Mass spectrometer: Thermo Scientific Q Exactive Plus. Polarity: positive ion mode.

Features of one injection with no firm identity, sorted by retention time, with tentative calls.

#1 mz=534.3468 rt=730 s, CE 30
	mz = 59.050; height = 0.369; annotation = C3H7O+
	mz = 73.029; height = 0.491; annotation = C3H5O2+
	mz = 80.055; height = 0.213
	mz = 81.071; height = 0.185; annotation = C6H9+
	mz = 87.044; height = 0.300; annotation = C4H7O2+
	mz = 89.060; height = 0.901
	mz = 95.086; height = 0.165; annotation = C7H11+
	mz = 109.102; height = 0.168; annotation = C8H13+
	mz = 110.036; height = 0.373; annotation = C6H6O2+•
	mz = 133.086; height = 0.620
	mz = 149.024; height = 0.279; annotation = C8H5O3+
	mz = 149.133; height = 0.136; annotation = C11H17+
	mz = 162.032; height = 0.180; annotation = C9H6O3+•
	mz = 177.112; height = 0.209
	mz = 184.044; height = 0.302
	mz = 193.050; height = 0.306; annotation = C10H9O4+
	mz = 206.058; height = 0.644; annotation = C11H10O4+•
	mz = 255.211; height = 0.133; annotation = C19H27+
	mz = 302.080; height = 0.197
	mz = 383.332; height = 1.000
	mz = 401.343; height = 0.806
	mz = 481.299; height = 0.217; annotation = C27H45O5S+ loss of 2 H2O + NH3
Result: C27H52NO7S+; most likely C27H48O7S as [M+NH4]+. No structure assigned. A better scan would help confirm this. Estimated probability 0.81.

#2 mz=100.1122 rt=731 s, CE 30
	mz = 55.019; height = 0.076
	mz = 55.055; height = 0.837; annotation = C4H7+ loss of C2H7N
	mz = 56.050; height = 0.396; annotation = C3H6N+ loss of C3H8
	mz = 58.029; height = 0.119
	mz = 59.931; height = 0.312
	mz = 72.081; height = 0.106; annotation = C4H10N+ loss of C2H4
	mz = 82.066; height = 0.170
	mz = 83.086; height = 1.000; annotation = C6H11+ loss of NH3
	mz = 88.005; height = 0.235
	mz = 89.002; height = 0.155
	mz = 97.010; height = 0.216
	mz = 98.007; height = 0.075
	mz = 100.112; height = 0.262; annotation = precursor
Result: C6H14N+; most likely C6H13N as [M+H]+. No structure assigned. A better scan would help confirm this. Estimated probability 0.82. The spectrum may be mixed.
Structure candidates for C6H13N [M+H]+, most likely first: Cyclohexylamine, NC1CCCCC1 0.11; 2,2,3,3-tetramethylaziridine, CC1(C)NC1(C)C 0.03; not listed 0.86

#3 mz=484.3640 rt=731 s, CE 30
	mz = 59.050; height = 0.152; annotation = C3H7O+
	mz = 68.091; height = 0.070
	mz = 87.044; height = 0.069; annotation = C4H7O2+
	mz = 89.060; height = 0.083
	mz = 95.086; height = 0.071; annotation = C7H11+
	mz = 101.060; height = 0.128; annotation = C5H9O2+
	mz = 107.086; height = 0.074; annotation = C8H11+
	mz = 131.070; height = 0.070; annotation = C6H11O3+
	mz = 145.102; height = 0.076; annotation = C11H13+
	mz = 147.117; height = 0.068; annotation = C11H15+
	mz = 157.087; height = 0.181; annotation = C8H13O3+
	mz = 159.117; height = 0.085; annotation = C12H15+
	mz = 162.113; height = 0.139; annotation = C7H16NO3+
	mz = 206.058; height = 0.088
	mz = 213.165; height = 0.091; annotation = C16H21+
	mz = 253.196; height = 0.227; annotation = C19H25+
	mz = 369.317; height = 0.073; annotation = C26H41O+
	mz = 395.296; height = 0.135; annotation = C27H39O2+ loss of H11NO4
	mz = 413.306; height = 1.000; annotation = C27H41O3+ loss of H9NO3
	mz = 414.310; height = 0.165
	mz = 431.317; height = 0.657; annotation = C27H43O4+ loss of 2 H2O + NH3
	mz = 432.321; height = 0.103
Result: [M+NH4]+ of C27H46O6; probably CC(CCC(O)C(C)C(=O)O)C1CCC2C3C(O)CC4CC(O)CCC4(C)C3CC(O)C12C or a near isomer. Class: Steroids and steroid derivatives. Estimated probability 0.84.
Structure candidates for C27H46O6 [M+NH4]+, most likely first: CC(CCC(O)C(C)C(=O)O)C1CCC2C3C(O)CC4CC(O)CCC4(C)C3CC(O)C12C 0.30; CC(CCC(O)C(C)C(=O)O)C1C(O)CC2C3C(O)CC4CC(O)CCC4(C)C3CCC21C 0.06; CCC1C(O)C2C(CC(O)C3(C)C(C(C)CC(CO)C(=O)O)CCC23)C2(C)CCC(O)CC12 0.04; CC(CCC(O)C(C)C(=O)O)C1CCC2C3CC(O)C4CC(O)CCC4(C)C3CC(O)C12C 0.03; not listed 0.57

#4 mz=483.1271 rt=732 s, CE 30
	mz = 59.050; height = 0.035; annotation = C3H7O+
	mz = 71.050; height = 0.008; annotation = C4H7O+
	mz = 73.029; height = 0.011; annotation = C3H5O2+
	mz = 87.044; height = 0.024; annotation = C4H7O2+
	mz = 89.060; height = 0.033; annotation = C4H9O2+
	mz = 95.086; height = 0.009; annotation = C7H11+
	mz = 101.060; height = 0.020; annotation = C5H9O2+
	mz = 107.086; height = 0.014; annotation = C8H11+
	mz = 109.101; height = 0.008; annotation = C8H13+
	mz = 133.086; height = 0.017; annotation = C6H13O3+
	mz = 145.102; height = 0.009; annotation = C11H13+
	mz = 157.087; height = 0.013; annotation = C8H13O3+
	mz = 169.123; height = 0.008; annotation = C10H17O2+
	mz = 184.045; height = 0.014
	mz = 193.050; height = 0.015; annotation = C10H9O4+
	mz = 206.058; height = 0.015; annotation = C11H10O4+•
	mz = 253.196; height = 0.014
	mz = 302.080; height = 0.008; annotation = C16H14O6+•
	mz = 395.297; height = 0.012
	mz = 413.306; height = 0.076
	mz = 431.317; height = 0.039
	mz = 483.128; height = 1.000; annotation = precursor
Result: C23H24NaO10+; most likely C23H24O10 as [M+Na]+. No structure assigned. This ion alone may not settle the call. Estimated probability 0.92.

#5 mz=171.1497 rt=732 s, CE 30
	mz = 55.055; height = 0.065; annotation = C4H7+
	mz = 57.071; height = 0.020
	mz = 59.050; height = 0.019
	mz = 67.892; height = 0.032
	mz = 67.896; height = 0.118
	mz = 69.071; height = 0.125; annotation = C5H9+
	mz = 72.045; height = 0.677; annotation = C3H6NO+ loss of C6H13N
	mz = 83.086; height = 0.226; annotation = C6H11+ loss of C3H8N2O
	mz = 84.081; height = 0.023
	mz = 89.071; height = 0.924; annotation = C3H9N2O+ loss of C6H10
	mz = 89.994; height = 0.015
	mz = 95.969; height = 0.015
	mz = 107.951; height = 0.020
	mz = 125.133; height = 0.024
	mz = 125.961; height = 0.025
	mz = 130.967; height = 0.027
	mz = 147.945; height = 0.018
	mz = 148.977; height = 0.072
	mz = 166.988; height = 0.015
	mz = 171.150; height = 1.000; annotation = precursor
Result: C9H19N2O+; most likely C9H18N2O as [M+H]+. No structure assigned. Estimated probability 0.89.
Structure candidates for C9H18N2O [M+H]+, most likely first: 3-Cyclohexyl-1,1-dimethylurea, CN(C)C(=O)NC1CCCCC1 0.27; not listed 0.73

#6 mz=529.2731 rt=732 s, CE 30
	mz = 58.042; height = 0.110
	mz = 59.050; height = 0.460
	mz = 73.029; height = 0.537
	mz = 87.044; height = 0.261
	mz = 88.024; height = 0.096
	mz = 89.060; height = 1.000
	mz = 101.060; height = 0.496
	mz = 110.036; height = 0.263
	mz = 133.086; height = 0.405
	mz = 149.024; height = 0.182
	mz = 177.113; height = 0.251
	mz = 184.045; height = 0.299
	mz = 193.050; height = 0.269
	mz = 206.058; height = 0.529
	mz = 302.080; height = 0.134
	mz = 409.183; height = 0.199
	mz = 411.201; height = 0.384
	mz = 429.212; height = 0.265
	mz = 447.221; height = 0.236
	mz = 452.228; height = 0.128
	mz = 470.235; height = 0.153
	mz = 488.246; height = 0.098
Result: Small ions: 133.086 C6H13O3+, 101.060 C5H9O2+, 89.060 C4H9O2+, 87.044 C4H7O2+, 73.029 C3H5O2+, 59.050 C3H7O+. No confident formula. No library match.

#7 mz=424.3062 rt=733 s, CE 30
	mz = 101.060; height = 0.033
	mz = 107.086; height = 0.020
	mz = 119.086; height = 0.020
	mz = 145.101; height = 0.024
	mz = 157.102; height = 0.021
	mz = 159.117; height = 0.034
	mz = 185.133; height = 0.019
	mz = 199.149; height = 0.019
	mz = 211.149; height = 0.040; annotation = C16H19+
	mz = 225.164; height = 0.021
	mz = 227.144; height = 0.024
	mz = 229.159; height = 0.028
	mz = 245.154; height = 0.027
	mz = 259.170; height = 0.027
	mz = 317.228; height = 0.023
	mz = 335.238; height = 0.112; annotation = C24H31O+ loss of H11NO4
	mz = 353.248; height = 0.339; annotation = C24H33O2+ loss of H9NO3
	mz = 354.252; height = 0.040
	mz = 371.259; height = 1.000; annotation = C24H35O3+ loss of 2 H2O + NH3
	mz = 372.263; height = 0.113
	mz = 389.269; height = 0.062; annotation = C24H37O4+ loss of H2O + NH3
	mz = 424.306; height = 0.289; annotation = precursor
Result: [M+NH4]+ of C24H38O5; probably 3-Dehydrocholic acid, CC(CCC(=O)O)C1CCC2C3C(O)CC4CC(=O)CCC4(C)C3CC(O)C12C or a near isomer. Estimated probability 0.88.
Structure candidates for C24H38O5 [M+NH4]+, most likely first: 3-Dehydrocholic acid, CC(CCC(=O)O)C1CCC2C3C(O)CC4CC(=O)CCC4(C)C3CC(O)C12C 0.20; not listed 0.80

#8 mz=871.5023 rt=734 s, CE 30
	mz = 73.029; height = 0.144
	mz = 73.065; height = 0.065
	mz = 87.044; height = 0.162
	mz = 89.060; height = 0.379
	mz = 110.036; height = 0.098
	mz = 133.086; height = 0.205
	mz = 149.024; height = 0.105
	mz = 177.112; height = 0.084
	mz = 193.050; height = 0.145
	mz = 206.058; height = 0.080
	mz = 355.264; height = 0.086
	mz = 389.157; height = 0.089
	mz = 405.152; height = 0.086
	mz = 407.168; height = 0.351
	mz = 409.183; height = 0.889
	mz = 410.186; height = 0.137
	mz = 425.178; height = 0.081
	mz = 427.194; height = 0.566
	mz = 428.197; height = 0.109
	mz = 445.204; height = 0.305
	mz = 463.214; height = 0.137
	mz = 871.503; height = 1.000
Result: Small ions: 133.086 C6H13O3+, 89.060 C4H9O2+, 87.044 C4H7O2+, 73.065 C4H9O+, 73.029 C3H5O2+. No confident formula. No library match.

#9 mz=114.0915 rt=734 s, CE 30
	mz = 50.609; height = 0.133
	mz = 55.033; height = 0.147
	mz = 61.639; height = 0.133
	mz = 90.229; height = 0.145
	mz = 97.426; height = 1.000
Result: Best ion formula, uncertain: C6H12NO+. A better scan would help confirm this. Much of the strong signal is not assigned to this ion. The spectrum may be mixed.

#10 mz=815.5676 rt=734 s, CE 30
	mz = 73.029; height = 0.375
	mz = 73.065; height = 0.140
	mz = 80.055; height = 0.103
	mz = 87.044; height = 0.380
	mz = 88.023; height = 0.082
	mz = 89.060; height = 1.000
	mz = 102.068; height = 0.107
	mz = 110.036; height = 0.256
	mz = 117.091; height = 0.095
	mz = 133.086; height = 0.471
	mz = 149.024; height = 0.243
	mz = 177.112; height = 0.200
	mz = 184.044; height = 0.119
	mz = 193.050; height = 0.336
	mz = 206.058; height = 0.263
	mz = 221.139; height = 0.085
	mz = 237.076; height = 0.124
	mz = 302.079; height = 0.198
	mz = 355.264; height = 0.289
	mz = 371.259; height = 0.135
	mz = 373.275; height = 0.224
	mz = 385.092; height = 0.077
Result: Small ions: 133.086 C6H13O3+, 117.091 C6H13O2+, 89.060 C4H9O2+, 87.044 C4H7O2+, 73.065 C4H9O+, 73.029 C3H5O2+. No confident formula. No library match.

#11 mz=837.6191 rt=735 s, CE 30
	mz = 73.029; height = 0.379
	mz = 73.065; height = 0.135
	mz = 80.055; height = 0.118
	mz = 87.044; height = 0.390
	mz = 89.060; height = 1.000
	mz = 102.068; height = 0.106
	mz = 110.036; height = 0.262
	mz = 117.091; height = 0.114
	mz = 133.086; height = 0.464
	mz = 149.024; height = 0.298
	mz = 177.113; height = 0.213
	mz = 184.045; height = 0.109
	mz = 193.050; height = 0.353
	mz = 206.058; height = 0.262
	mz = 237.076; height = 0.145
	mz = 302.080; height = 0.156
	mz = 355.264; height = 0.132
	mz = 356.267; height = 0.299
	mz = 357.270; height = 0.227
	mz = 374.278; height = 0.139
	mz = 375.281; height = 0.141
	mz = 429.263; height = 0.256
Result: Small ions: 133.086 C6H13O3+, 117.091 C6H13O2+, 89.060 C4H9O2+, 87.044 C4H7O2+, 73.065 C4H9O+, 73.029 C3H5O2+. No confident formula. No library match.

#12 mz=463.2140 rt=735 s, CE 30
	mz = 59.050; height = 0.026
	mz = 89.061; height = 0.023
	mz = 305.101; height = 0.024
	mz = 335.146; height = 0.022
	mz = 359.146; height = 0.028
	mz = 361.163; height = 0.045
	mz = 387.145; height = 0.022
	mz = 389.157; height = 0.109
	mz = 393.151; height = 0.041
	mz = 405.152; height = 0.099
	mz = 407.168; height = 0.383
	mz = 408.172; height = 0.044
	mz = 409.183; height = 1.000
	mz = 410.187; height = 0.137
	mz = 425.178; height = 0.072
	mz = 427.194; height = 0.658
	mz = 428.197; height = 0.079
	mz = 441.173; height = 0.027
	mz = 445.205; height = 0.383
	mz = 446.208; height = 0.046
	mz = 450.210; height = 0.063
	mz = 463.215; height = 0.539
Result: Precursor loses H2O to 445.205, 2 H2O to 427.194, 3 H2O to 409.183. No confident formula. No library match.

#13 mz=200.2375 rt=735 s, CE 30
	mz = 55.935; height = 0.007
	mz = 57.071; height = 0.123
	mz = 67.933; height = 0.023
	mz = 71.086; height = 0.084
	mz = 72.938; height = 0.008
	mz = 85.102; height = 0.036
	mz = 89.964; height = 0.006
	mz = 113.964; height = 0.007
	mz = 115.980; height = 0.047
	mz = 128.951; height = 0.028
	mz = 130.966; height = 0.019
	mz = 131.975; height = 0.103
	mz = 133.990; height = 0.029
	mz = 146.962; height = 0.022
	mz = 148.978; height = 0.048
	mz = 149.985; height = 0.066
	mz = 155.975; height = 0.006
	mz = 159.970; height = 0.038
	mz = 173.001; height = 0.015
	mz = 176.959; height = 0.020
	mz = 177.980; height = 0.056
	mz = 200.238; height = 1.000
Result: Composition C13H30N+; not identified further.

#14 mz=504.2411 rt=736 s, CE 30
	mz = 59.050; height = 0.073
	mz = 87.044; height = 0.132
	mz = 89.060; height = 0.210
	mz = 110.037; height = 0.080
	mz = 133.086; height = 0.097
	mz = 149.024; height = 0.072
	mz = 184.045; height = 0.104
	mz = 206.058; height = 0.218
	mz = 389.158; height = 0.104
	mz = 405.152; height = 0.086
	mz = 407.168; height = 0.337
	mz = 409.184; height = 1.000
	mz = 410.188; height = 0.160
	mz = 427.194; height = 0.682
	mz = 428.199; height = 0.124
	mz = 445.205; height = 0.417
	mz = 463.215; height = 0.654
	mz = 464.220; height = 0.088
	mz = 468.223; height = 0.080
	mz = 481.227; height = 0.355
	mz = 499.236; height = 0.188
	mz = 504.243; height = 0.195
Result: Small ions: 133.086 C6H13O3+, 89.060 C4H9O2+, 87.044 C4H7O2+. No confident formula. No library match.

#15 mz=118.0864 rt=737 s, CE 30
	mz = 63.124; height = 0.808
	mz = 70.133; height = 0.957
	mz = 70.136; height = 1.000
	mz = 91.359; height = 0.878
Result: Best ion formula, uncertain: C5H12NO2+. A better scan would help confirm this. Much of the strong signal is not assigned to this ion.
